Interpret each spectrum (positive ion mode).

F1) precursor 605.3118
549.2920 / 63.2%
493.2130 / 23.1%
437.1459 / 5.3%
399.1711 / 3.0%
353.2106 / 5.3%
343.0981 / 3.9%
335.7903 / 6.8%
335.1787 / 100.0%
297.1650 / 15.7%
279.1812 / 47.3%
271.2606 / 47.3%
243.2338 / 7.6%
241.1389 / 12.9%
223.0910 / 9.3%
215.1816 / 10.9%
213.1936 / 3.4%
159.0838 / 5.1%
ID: Composition C33H51O6P2+; not identified further. A better scan would help confirm this. Elutes at 55.9 min.

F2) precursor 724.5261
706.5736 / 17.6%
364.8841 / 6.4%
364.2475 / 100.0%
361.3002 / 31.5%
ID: Ion formula probably C41H75NO7P+. Elutes at 53.9 min.
Fragment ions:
- 364.2475 = C21H34NO4+

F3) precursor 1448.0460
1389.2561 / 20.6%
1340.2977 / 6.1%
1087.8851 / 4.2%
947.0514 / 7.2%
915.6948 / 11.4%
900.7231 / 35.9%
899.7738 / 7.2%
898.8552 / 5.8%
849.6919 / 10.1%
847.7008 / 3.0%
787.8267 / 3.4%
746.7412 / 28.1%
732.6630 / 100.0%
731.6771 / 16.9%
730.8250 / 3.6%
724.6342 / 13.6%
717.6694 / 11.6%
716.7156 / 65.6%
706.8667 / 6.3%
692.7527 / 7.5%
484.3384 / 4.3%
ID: Ion formula probably C82H149N2O14P2+. Another ion of the same compound would help confirm this. Much of the strong signal is not assigned to this ion. Elutes at 54.1 min.

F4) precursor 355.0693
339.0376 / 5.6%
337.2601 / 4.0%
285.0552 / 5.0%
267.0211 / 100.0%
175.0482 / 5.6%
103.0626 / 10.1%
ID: Likely siloxane background ion. A better scan would help confirm this. Elutes at 55.5 min.

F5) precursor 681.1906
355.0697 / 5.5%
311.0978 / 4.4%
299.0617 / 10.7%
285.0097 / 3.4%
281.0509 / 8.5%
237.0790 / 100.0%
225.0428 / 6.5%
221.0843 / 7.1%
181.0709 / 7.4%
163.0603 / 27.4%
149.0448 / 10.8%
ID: Ranked ion formulas (unconfirmed): C33H33N2O14+ (100% of fragment height). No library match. Elutes at 55.4 min.

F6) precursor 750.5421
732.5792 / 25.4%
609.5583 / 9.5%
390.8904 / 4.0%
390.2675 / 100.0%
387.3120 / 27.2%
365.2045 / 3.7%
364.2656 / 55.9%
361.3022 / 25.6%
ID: Ion formula probably C43H77NO7P+. Elutes at 55.3 min.
Fragment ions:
- 609.5583 = C42H73O2+

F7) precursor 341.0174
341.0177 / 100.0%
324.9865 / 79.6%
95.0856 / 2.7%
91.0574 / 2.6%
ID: Ranked ion formulas (unconfirmed): C10H13O11S+ (86% of fragment height); C14H14ClN2O2S2+ (86% of fragment height). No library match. Elutes at 54.1 min.

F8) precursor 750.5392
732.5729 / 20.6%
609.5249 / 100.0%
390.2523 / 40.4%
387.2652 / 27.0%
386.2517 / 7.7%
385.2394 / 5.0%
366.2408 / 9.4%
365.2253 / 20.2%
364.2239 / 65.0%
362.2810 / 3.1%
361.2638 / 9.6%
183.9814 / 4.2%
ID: Tentatively the lipid PE O-38:6 (C43H76NO7P, [M+H]+). A better scan would help confirm this. Elutes at 54.3 min.
Fragment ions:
- 364.2239 = C17H35NO5P+
- 366.2408 = C17H37NO5P+
- 387.2652 = C21H40O4P+
- 609.5249 = C41H69O3+

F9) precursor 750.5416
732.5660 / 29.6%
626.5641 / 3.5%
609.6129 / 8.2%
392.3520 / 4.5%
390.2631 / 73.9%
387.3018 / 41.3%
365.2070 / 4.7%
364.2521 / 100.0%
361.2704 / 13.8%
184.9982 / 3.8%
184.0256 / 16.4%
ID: Ion formula probably C43H77NO7P+. Elutes at 56.4 min.
Fragment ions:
- 365.2070 = C17H34O6P+
- 387.3018 = C22H44O3P+
- 390.2631 = C23H36NO4+
- 392.3520 = C25H46NO2+

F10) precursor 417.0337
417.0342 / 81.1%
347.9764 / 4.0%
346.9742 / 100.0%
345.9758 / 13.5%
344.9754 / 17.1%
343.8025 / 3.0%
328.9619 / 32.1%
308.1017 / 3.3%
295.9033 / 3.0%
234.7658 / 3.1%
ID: Likely inorganic or metal-containing ion. Elutes at 53.8 min.

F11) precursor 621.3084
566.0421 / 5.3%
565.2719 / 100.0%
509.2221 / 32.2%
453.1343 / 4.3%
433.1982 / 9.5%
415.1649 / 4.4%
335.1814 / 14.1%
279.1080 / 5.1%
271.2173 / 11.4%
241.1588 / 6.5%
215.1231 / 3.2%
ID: Composition C33H51O7P2+; not identified further. A better scan would help confirm this. Much of the strong signal is not assigned to this ion. Elutes at 56.1 min.

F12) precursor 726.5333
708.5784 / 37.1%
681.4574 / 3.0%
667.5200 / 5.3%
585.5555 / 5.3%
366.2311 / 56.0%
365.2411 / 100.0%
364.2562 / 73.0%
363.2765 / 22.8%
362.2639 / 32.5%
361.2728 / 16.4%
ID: Composition C41H75NO7P+; not identified further. What was isolated is the M+2 isotope of that ion. Elutes at 54.0 min.

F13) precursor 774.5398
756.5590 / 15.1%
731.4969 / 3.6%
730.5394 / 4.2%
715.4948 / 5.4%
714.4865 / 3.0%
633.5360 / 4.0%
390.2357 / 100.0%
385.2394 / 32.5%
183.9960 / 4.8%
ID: Composition C45H77NO7P+; not identified further. A better scan would help confirm this. Elutes at 54.7 min.
Fragment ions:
- 385.2394 = C27H31NO+•

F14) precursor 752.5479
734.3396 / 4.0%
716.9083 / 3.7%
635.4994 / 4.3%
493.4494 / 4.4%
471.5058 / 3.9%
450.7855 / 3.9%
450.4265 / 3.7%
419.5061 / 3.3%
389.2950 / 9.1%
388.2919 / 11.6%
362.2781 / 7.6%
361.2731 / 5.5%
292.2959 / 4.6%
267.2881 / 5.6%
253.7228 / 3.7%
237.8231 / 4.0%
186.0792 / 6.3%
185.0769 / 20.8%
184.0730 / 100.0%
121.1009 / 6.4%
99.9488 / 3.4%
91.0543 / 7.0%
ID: By mass alone: 121.1009 C9H13+, 91.0543 C7H7+. No confident formula. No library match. Elutes at 54.6 min.

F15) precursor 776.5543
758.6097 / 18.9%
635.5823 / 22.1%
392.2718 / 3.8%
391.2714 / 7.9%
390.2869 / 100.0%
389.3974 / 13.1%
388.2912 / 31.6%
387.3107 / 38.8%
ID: Ion formula probably C45H79NO7P+. A better scan would help confirm this. Elutes at 54.8 min.

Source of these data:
Source: Mus musculus
MS platform: LTQ Orbitrap Velos Pro
Study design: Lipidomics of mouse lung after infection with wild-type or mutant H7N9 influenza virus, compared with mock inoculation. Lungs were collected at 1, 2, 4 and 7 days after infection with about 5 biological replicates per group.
Treatment: mock inoculation (PBS)
Method: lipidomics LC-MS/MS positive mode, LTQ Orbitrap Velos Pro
Time: 7 days
Material: lung
Data set: Mouse lung lipidomics response to a wild type infectious clone of H7N9 Influenza virus and mutants
Tags: omics, lipidomics, H7N9
